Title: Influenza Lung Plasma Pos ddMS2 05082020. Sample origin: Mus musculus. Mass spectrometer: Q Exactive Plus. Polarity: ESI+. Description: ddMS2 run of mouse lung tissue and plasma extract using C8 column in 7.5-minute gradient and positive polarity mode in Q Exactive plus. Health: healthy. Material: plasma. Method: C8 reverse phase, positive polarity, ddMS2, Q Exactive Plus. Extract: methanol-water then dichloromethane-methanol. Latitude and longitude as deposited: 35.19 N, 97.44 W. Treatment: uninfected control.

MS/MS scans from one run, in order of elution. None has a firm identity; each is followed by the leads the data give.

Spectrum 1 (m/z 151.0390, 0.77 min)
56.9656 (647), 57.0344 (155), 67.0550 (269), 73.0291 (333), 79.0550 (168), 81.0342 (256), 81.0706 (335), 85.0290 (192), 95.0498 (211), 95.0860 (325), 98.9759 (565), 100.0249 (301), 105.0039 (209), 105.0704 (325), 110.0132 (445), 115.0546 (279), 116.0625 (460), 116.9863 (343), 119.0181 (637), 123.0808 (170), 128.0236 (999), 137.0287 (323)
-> Small ions: 95.0498 C6H7O+, 85.0290 C4H5O2+, 81.0342 C5H5O+, 79.0550 C6H7+, 73.0291 C3H5O2+, 67.0550 C5H7+, 57.0344 C3H5O+. No formula scored well. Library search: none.

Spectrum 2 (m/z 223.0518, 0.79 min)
67.0551 (83, C5H7+ (loss of C7H5ClO2)), 83.0497 (55, C5H7O+ (loss of C7H5ClO)), 111.0444 (78, C6H7O2+ (loss of C6H5Cl)), 115.0546 (79, C9H7+ (loss of C3H5ClO2)), 125.0156 (267, C7H6Cl+ (loss of C5H6O2)), 128.0623 (130, C10H8+•), 137.0154 (120, C8H6Cl+ (loss of C4H6O2)), 138.9948 (274, C7H4ClO+ (loss of C5H8O)), 141.0701 (309, C11H9+ (loss of CH3ClO2)), 142.0780 (999, C11H10+•), 149.0145 (71), 151.0308 (59, C9H8Cl+ (loss of C3H4O2)), 152.0622 (115, C12H8+•), 163.0311 (324, C10H8Cl+ (loss of C2H4O2)), 169.0648 (101, C12H9O+ (loss of H3ClO)), 170.0729 (274, C12H10O+•), 177.0468 (918, C11H10Cl+ (loss of CH2O2)), 179.0260 (335, C10H8ClO+ (loss of C2H4O)), 181.0415 (71, C10H10ClO+ (loss of C2H2O)), 195.0574 (82, C11H12ClO+ (loss of CO)), 205.0418 (751, C12H10ClO+ (loss of H2O)), 223.0526 (572, C12H12ClO2+ (precursor))
-> Ion C12H12ClO2+, likely [M+H]+ of C12H11ClO2; structure open.
Possible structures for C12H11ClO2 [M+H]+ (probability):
- 4-(4-chlorophenyl)cyclohexane-1,2-dione, O=C1CCC(c2ccc(Cl)cc2)CC1=O 0.06
- 2-(4-chlorophenyl)-4-methyl-2,3-dihydropyran-6-one, CC1=CC(=O)OC(c2ccc(Cl)cc2)C1 0.05
- something else 0.89

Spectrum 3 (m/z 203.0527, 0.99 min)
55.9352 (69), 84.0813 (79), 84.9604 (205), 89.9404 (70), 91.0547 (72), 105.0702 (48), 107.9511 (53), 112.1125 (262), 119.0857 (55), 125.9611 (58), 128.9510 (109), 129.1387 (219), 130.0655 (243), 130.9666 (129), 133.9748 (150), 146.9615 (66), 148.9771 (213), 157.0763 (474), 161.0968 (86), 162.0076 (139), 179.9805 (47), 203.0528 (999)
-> Small ions: 157.0763 C10H9N2+, 130.0655 C9H8N+, 105.0702 C8H9+, 91.0547 C7H7+. No formula scored well. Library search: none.

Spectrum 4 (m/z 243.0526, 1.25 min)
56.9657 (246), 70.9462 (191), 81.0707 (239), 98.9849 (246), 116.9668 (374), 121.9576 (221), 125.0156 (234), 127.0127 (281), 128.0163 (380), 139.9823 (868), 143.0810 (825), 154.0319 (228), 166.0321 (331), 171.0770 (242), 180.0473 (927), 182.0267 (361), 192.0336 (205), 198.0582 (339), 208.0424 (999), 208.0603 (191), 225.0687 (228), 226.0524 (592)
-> Tentative composition C11H12KN2O2+. Another ion of the same compound would help confirm this. Much of the strong signal is not assigned to this ion.

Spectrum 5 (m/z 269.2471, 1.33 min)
55.0550 (232, C4H7+), 57.0707 (281, C4H9+), 67.0550 (159, C5H7+), 69.0706 (328, C5H9+), 71.0862 (202, C5H11+ (loss of C12H22O2)), 79.0550 (188, C6H7+ (loss of C11H26O2)), 81.0705 (333, C6H9+ (loss of C11H24O2)), 83.0861 (246, C6H11+ (loss of C11H22O2)), 93.0705 (153, C7H9+ (loss of C10H24O2)), 95.0860 (416, C7H11+ (loss of C10H22O2)), 97.0653 (165, C6H9O+ (loss of C11H24O)), 97.1017 (149, C7H13+ (loss of C10H20O2)), 107.0861 (223, C8H11+ (loss of C9H22O2)), 109.1015 (227, C8H13+ (loss of C9H20O2)), 135.1173 (200, C10H15+ (loss of C7H18O2)), 136.0620 (163), 136.0758 (266), 163.0867 (999), 180.0469 (206), 197.0737 (208), 251.2005 (313), 269.2474 (224, C17H33O2+ (precursor))
-> Ion formula C17H33O2+; adduct and structure open. Likely class: Fatty Acyls.

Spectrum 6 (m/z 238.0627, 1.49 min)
67.0550 (52, C5H7+ (loss of C7H6ClNO2)), 68.9980 (57, C3HO2+ (loss of C9H12ClN)), 125.0156 (717, C7H6Cl+ (loss of C5H7NO2)), 130.0779 (57), 151.0305 (66, C9H8Cl+ (loss of C3H5NO2)), 152.0267 (57, C8H7ClN+ (loss of C4H6O2)), 158.0730 (82), 163.0313 (113, C10H8Cl+ (loss of C2H5NO2)), 168.0573 (101, C9H11ClN+ (loss of C3H2O2)), 175.0313 (70, C11H8Cl+ (loss of CH5NO2)), 179.0623 (169, C11H12Cl+ (loss of CHNO2)), 185.0602 (104, C9H12ClNO+•), 186.0678 (308), 193.0419 (999, C11H10ClO+ (loss of CH3NO)), 203.0264 (60, C12H8ClO+ (loss of H2O + NH3)), 207.0574 (201), 220.0527 (44, C12H11ClNO+ (loss of H2O)), 220.0891 (253), 221.0366 (732, C12H10ClO2+ (loss of NH3)), 238.0631 (229, C12H13ClNO2+ (precursor))
-> Ion C12H13ClNO2+, likely [M+H]+ of C12H12ClNO2; structure open.
Possible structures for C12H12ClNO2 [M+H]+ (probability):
- 4-amino-4-(2-chlorophenyl)cyclohexane-1,3-dione, NC1(c2ccccc2Cl)CCC(=O)CC1=O 0.26
- 3-amino-3-(2-chlorophenyl)cyclohexane-1,2-dione, NC1(c2ccccc2Cl)CCCC(=O)C1=O (in silico) 0.05
- something else 0.69

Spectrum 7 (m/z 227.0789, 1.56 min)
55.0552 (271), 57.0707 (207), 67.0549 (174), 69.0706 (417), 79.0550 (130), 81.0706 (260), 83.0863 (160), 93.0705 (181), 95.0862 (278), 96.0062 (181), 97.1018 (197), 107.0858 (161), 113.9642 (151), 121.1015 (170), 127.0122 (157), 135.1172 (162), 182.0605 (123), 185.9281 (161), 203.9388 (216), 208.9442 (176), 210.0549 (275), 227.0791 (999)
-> [M+Na]+ of C11H12N2O2, probably Tryptophan, NC(Cc1c[nH]c2ccccc12)C(=O)O.

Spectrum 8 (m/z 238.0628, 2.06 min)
68.9978 (60, C3HO2+ (loss of C9H12ClN)), 125.0156 (105, C7H6Cl+ (loss of C5H7NO2)), 158.0729 (85), 168.0571 (93), 175.0312 (52, C11H8Cl+ (loss of CH5NO2)), 185.0601 (102, C9H12ClNO+•), 186.0678 (305, C12H10O2+•), 193.0418 (999, C11H10ClO+ (loss of CH3NO)), 221.0366 (729, C12H10ClO2+ (loss of NH3)), 238.0629 (217, C12H13ClNO2+ (precursor))
-> Ion C12H13ClNO2+, likely [M+H]+ of C12H12ClNO2; structure open.
Possible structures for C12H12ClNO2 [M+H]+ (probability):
- 4-amino-4-(2-chlorophenyl)cyclohexane-1,3-dione, NC1(c2ccccc2Cl)CCC(=O)CC1=O 0.26
- 3-amino-3-(2-chlorophenyl)cyclohexane-1,2-dione, NC1(c2ccccc2Cl)CCCC(=O)C1=O (in silico) 0.05
- something else 0.69

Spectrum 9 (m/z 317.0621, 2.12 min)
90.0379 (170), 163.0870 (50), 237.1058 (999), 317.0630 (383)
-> Precursor loses SO3 to 237.1058. Candidate ion formulas, none certain: C12H17N2O4S2+ (72% of fragment height). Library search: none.

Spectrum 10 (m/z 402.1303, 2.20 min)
67.0550 (78, C5H7+), 69.0342 (83, C4H5O+), 85.0290 (205, C4H5O2+), 87.0321 (118), 88.0399 (125, C3H6NO2+), 97.0290 (89, C5H5O2+), 125.0156 (682, C7H6Cl+), 138.9948 (170, C7H4ClO+), 142.0779 (193, C11H10+•), 151.0311 (545, C9H8Cl+), 161.0685 (164), 177.0468 (286, C11H10Cl+), 195.0575 (339, C11H12ClO+), 205.0416 (109, C12H10ClO+ (loss of C6H15NO6)), 207.0574 (333, C12H12ClO+ (loss of C6H13NO6)), 222.0682 (143, C12H13ClNO+ (loss of C6H12O6)), 240.0788 (999, C12H15ClNO2+ (loss of C6H10O5)), 264.0786 (97, C14H15ClNO2+ (loss of C4H10O5)), 282.0892 (174, C14H17ClNO3+ (loss of C4H8O4)), 366.1104 (169, C18H21ClNO5+ (loss of 2 H2O)), 384.1211 (321, C18H23ClNO6+ (loss of H2O)), 402.1317 (324, C18H25ClNO7+ (precursor))
-> Tentative composition C18H25ClNO7+.

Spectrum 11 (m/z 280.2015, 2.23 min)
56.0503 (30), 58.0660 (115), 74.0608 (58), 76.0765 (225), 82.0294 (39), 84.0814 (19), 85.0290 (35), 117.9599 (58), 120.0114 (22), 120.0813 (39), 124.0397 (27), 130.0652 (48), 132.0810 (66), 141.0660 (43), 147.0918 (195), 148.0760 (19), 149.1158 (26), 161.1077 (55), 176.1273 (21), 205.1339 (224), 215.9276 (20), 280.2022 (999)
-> Candidate ion formulas, none certain: C15H26N3O2+ (86% of fragment height). The first would be C15H25N3O2 as [M+H]+. If C15H26N3O2+: fragments: 205.1339 C12H17N2O+, 161.1077 C10H13N2+, 148.0760 C9H10NO+, 147.0918 C9H11N2+, 141.0660 C6H9N2O2+, 132.0810 C9H10N+, 130.0652 C9H8N+, 124.0397 C6H6NO2+, 120.0813 C8H10N+, 85.0290 C4H5O2+, 84.0814 C5H10N+, 82.0294 C4H4NO+, 76.0765 C3H10NO+, 74.0608 C3H8NO+, 58.0660 C3H8N+, 56.0503 C3H6N+. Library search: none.

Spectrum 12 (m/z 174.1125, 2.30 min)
86.0971 (999, C5H12N+ (loss of C3H4O3)), 128.1073 (165, C7H14NO+ (loss of CH2O2)), 132.1022 (226, C6H14NO2+ (loss of C2H2O)), 146.0603 (51)
-> Tentatively N-acetyl-l-leucine, CC(=O)NC(CC(C)C)C(=O)O or a related isomer (C8H15NO3, [M+H]+). Likely class: Carboxylic acids and derivatives.
Possible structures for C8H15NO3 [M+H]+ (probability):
- N-acetyl-l-leucine, CC(=O)NC(CC(C)C)C(=O)O 0.63
- N-Acetyl-allo-isoleucine, CCC(C)C(NC(C)=O)C(=O)O 0.06
- N-acetyl-d-norleucine, CCCCC(NC(C)=O)C(=O)O 0.06
- something else 0.25

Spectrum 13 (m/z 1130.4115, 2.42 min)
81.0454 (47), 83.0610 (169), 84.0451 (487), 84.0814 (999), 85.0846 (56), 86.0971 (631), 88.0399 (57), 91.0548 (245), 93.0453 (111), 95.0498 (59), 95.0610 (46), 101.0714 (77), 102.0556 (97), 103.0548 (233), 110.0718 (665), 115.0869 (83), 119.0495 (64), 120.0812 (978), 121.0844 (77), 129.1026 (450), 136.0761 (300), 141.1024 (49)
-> Small ions: 120.0812 C8H10N+, 115.0869 C5H11N2O+, 110.0718 C5H8N3+, 103.0548 C8H7+, 102.0556 C4H8NO2+, 101.0714 C4H9N2O+, 95.0498 C6H7O+, 93.0453 C5H5N2+, 91.0548 C7H7+, 88.0399 C3H6NO2+, 86.0971 C5H12N+, 84.0814 C5H10N+, 84.0451 C4H6NO+, 83.0610 C4H7N2+. No formula scored well. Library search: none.

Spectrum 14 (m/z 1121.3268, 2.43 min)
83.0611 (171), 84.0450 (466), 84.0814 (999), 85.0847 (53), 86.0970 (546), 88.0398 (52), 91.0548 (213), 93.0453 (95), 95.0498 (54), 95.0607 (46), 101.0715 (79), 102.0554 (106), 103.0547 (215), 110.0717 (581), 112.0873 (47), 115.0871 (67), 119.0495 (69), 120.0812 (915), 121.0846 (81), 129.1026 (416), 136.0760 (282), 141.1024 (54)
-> Small ions: 120.0812 C8H10N+, 115.0871 C5H11N2O+, 110.0717 C5H8N3+, 103.0547 C8H7+, 102.0554 C4H8NO2+, 101.0715 C4H9N2O+, 95.0498 C6H7O+, 93.0453 C5H5N2+, 91.0548 C7H7+, 88.0398 C3H6NO2+, 86.0970 C5H12N+, 84.0814 C5H10N+, 84.0450 C4H6NO+, 83.0611 C4H7N2+. No formula scored well. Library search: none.

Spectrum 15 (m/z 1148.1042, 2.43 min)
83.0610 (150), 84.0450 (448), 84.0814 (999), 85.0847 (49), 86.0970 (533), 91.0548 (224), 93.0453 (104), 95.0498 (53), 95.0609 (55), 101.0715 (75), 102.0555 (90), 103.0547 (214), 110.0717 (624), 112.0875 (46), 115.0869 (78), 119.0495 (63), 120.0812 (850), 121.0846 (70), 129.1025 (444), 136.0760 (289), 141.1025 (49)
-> Small ions: 120.0812 C8H10N+, 115.0869 C5H11N2O+, 110.0717 C5H8N3+, 103.0547 C8H7+, 102.0555 C4H8NO2+, 101.0715 C4H9N2O+, 95.0609 C5H7N2+, 95.0498 C6H7O+, 93.0453 C5H5N2+, 91.0548 C7H7+, 86.0970 C5H12N+, 84.0814 C5H10N+, 84.0450 C4H6NO+, 83.0610 C4H7N2+. No formula scored well. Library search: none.
